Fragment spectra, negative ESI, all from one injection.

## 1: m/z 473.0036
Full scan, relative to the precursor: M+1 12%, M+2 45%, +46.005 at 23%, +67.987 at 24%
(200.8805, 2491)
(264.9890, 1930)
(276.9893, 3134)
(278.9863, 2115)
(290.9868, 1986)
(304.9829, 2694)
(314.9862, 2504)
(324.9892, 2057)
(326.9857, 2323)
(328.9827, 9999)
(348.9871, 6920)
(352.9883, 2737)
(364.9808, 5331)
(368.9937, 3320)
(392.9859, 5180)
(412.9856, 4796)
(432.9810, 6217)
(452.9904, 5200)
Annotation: Reads as metal adduct ion. This scan alone may not settle the call. tR 6.7 min. Energy setting: 40.

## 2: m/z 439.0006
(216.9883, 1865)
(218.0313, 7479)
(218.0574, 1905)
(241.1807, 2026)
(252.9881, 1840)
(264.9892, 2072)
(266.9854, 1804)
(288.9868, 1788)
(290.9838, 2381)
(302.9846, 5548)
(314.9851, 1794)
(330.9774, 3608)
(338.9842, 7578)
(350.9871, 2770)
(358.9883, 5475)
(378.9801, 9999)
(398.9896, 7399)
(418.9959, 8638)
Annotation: Losses from the precursor: HF to 418.9959, C2H4O2 to 378.9801. The spectrum may be mixed. tR 6.7 min. Energy setting: 40.

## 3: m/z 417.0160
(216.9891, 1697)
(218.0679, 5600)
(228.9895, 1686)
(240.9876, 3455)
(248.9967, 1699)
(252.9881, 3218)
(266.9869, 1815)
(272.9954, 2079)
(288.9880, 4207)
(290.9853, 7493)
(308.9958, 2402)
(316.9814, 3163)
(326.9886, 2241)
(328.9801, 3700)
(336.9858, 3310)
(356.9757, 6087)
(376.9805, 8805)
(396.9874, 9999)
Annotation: Formula candidates: C13H13N4O8S2- 0.23. The spectrum may be mixed. tR 6.7 min. Energy setting: 40.

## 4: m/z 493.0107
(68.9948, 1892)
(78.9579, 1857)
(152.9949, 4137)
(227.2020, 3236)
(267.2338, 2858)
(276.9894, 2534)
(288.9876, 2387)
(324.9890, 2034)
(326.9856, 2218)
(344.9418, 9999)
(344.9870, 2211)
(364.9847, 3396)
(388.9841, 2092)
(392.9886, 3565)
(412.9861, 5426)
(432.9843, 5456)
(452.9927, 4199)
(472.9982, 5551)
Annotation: Losses from the precursor: HF to 472.9982, C2H4O2 to 432.9843. The spectrum may be mixed. tR 6.7 min. Energy setting: 40.

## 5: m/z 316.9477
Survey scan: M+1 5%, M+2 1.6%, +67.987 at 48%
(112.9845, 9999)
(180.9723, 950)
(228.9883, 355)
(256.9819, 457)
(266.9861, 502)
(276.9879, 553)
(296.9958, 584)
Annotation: Reads as inorganic or metal-containing ion. tR 6.7 min. Energy setting: 40.

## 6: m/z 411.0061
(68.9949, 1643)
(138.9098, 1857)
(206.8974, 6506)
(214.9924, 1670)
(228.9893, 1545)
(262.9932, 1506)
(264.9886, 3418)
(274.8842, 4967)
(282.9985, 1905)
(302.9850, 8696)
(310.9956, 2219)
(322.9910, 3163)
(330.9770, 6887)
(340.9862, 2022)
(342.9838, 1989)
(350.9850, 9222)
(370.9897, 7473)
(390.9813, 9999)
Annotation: Reads as inorganic or metal-containing ion. This scan alone may not settle the call. The spectrum may be mixed. tR 6.7 min. Energy setting: 40.

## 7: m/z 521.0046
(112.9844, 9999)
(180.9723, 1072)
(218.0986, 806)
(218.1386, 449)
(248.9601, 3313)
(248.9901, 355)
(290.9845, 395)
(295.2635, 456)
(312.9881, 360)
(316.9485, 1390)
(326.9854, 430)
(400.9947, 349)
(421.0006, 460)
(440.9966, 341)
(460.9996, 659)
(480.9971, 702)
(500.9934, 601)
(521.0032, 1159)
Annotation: Reads as inorganic or metal-containing ion. The spectrum may be mixed. tR 6.7 min. Energy setting: 40.

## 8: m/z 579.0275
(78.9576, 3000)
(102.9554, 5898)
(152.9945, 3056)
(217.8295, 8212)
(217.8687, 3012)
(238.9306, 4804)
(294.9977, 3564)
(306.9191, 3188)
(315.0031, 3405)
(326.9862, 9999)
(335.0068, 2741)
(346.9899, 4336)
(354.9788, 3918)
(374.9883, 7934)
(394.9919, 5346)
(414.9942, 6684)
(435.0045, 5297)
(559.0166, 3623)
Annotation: Losses from the precursor: HF to 559.0166. The spectrum may be mixed. tR 6.7 min. Energy setting: 40.

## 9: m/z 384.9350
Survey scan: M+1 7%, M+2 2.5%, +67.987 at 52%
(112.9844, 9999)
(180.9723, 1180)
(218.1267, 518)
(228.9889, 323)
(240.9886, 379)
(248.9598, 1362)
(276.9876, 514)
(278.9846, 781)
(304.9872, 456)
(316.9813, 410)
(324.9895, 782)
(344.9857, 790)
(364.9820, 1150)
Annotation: Likely salt cluster ion: C6O6F9Na2-. tR 6.7 min. Energy setting: 40.

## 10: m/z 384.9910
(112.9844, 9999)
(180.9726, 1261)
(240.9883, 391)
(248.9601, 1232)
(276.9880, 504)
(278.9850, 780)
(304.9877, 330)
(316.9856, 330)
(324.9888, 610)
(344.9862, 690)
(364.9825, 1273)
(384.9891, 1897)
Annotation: Reads as inorganic or metal-containing ion. This scan alone may not settle the call. The spectrum may be mixed. tR 6.7 min. Energy setting: 40.

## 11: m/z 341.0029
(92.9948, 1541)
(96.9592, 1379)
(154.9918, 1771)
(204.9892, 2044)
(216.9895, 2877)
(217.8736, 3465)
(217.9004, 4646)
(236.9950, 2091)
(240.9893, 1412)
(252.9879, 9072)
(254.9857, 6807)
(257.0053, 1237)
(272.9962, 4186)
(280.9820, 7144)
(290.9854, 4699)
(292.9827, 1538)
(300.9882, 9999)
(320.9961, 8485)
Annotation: Losses from the precursor: HF to 320.9961, C2H4O2 to 280.9820. The spectrum may be mixed. tR 6.7 min. Energy setting: 40.

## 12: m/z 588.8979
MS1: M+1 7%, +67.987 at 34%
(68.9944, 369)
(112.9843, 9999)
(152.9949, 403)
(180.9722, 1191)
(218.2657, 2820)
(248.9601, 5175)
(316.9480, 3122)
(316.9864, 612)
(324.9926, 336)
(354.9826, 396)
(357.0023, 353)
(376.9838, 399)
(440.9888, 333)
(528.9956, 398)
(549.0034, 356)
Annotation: Reads as inorganic or metal-containing ion. tR 6.7 min. Energy setting: 40.

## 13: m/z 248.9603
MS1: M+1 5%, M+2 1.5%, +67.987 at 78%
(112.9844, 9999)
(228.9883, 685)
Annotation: Likely salt cluster ion: C4O4F6Na-. tR 6.7 min. Energy setting: 40.

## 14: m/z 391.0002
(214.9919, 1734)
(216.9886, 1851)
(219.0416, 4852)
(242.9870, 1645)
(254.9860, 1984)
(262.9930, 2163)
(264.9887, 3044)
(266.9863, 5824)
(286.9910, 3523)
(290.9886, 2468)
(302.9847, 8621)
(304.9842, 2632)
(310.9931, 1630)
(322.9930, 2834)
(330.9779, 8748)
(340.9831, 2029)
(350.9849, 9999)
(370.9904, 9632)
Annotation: Losses from the precursor: HF to 370.9904, C2H4O2 to 330.9779. The spectrum may be mixed. tR 6.7 min. Energy setting: 40.

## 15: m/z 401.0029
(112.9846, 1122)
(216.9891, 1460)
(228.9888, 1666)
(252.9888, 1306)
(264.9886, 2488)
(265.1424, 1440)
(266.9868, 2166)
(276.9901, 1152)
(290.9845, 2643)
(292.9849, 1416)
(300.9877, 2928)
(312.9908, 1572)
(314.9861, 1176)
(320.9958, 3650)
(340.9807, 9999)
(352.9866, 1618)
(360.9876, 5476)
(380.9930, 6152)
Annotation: Losses from the precursor: HF to 380.9930, C2H4O2 to 340.9807. The spectrum may be mixed. tR 6.7 min. Energy setting: 40.

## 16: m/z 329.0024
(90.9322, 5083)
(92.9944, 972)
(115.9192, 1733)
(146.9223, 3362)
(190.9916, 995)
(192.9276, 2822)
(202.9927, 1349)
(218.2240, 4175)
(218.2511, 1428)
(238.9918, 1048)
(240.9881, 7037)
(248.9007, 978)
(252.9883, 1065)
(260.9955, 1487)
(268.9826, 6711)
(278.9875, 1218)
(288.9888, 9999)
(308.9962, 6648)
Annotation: Losses from the precursor: HF to 308.9962, C2H4O2 to 268.9826. The spectrum may be mixed. tR 6.7 min. Energy setting: 40.

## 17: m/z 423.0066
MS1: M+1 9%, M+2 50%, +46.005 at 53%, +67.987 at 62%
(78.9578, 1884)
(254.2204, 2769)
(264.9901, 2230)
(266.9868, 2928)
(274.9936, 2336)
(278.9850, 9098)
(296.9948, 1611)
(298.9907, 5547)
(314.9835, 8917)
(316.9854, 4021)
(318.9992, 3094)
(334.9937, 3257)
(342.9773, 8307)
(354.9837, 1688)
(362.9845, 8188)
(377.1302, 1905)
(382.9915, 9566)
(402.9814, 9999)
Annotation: Losses from the precursor: C2H4O2 to 362.9845. tR 6.8 min. Energy setting: 40.

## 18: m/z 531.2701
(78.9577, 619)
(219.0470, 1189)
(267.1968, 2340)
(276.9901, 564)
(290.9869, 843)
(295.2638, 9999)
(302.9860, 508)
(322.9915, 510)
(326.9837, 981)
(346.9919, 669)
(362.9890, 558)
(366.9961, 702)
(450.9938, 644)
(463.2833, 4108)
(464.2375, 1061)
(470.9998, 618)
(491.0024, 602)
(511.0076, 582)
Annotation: Tentative composition C24H45NaO9P-. Another ion of the same compound would help confirm this. The spectrum may be mixed. tR 6.8 min. Energy setting: 40.
Peaks: m/z 78.9577 O3P- | m/z 267.1968 C16H27O3- | m/z 295.2638 C19H35O2-

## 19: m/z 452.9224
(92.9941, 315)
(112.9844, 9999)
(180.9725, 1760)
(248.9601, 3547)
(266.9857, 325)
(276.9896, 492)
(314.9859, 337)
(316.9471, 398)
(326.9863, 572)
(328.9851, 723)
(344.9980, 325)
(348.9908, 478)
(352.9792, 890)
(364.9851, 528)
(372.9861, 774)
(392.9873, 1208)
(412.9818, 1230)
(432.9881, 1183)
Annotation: Reads as inorganic or metal-containing ion. This scan alone may not settle the call. The spectrum may be mixed. tR 6.8 min. Energy setting: 40.

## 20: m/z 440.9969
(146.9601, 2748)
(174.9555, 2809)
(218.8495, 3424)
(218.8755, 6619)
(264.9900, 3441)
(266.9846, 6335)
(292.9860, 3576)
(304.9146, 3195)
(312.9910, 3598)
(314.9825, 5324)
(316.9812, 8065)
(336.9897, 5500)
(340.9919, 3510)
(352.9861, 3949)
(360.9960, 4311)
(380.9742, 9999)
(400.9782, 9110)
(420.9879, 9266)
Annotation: Losses from the precursor: HF to 420.9879, C2H4O2 to 380.9742. The spectrum may be mixed. tR 6.8 min. Energy setting: 40.

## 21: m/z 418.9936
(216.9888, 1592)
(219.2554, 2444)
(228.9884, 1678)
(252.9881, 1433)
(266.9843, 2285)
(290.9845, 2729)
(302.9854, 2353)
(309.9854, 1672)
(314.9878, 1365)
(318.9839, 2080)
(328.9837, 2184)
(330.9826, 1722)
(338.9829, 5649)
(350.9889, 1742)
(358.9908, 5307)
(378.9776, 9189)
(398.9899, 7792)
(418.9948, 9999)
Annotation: Reads as metal adduct ion. The spectrum may be mixed. tR 6.8 min. Energy setting: 40.

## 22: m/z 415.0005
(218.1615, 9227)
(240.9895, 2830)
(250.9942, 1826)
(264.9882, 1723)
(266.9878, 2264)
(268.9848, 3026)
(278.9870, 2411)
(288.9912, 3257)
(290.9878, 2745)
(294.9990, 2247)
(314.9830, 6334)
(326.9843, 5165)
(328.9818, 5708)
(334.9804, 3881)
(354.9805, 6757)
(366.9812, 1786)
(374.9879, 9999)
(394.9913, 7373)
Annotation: Reads as inorganic or metal-containing ion. This scan alone may not settle the call. The spectrum may be mixed. tR 6.8 min. Energy setting: 40.

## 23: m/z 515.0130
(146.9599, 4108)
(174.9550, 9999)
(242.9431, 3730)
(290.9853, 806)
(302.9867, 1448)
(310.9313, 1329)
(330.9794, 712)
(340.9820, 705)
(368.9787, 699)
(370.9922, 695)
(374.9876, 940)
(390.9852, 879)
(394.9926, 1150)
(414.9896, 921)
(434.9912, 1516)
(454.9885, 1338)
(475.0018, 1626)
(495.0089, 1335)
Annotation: Reads as inorganic or metal-containing ion. This scan alone may not settle the call. The spectrum may be mixed. tR 6.8 min. Energy setting: 40.

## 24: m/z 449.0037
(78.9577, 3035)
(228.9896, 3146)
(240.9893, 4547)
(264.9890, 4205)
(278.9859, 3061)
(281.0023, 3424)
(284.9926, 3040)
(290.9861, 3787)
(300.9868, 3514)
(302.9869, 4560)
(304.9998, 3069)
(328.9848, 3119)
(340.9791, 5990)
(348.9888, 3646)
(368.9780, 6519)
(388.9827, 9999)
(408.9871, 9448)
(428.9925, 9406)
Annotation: Losses from the precursor: HF to 428.9925, C2H4O2 to 388.9827. The spectrum may be mixed. tR 6.8 min. Energy setting: 40.

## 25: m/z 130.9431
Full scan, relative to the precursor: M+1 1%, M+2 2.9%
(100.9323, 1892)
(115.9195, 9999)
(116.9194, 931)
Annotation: Reads as inorganic or metal-containing ion. tR 6.8 min. Energy setting: 40.

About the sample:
Sample origin: Edwardsiella tarda
MS platform: Agilent 6470A
Strain: ATCC 15947
Material: Bacterial cells
Time: 5 h
Treatment: exogenous L-arginine
Medium: M9 minimal medium
Run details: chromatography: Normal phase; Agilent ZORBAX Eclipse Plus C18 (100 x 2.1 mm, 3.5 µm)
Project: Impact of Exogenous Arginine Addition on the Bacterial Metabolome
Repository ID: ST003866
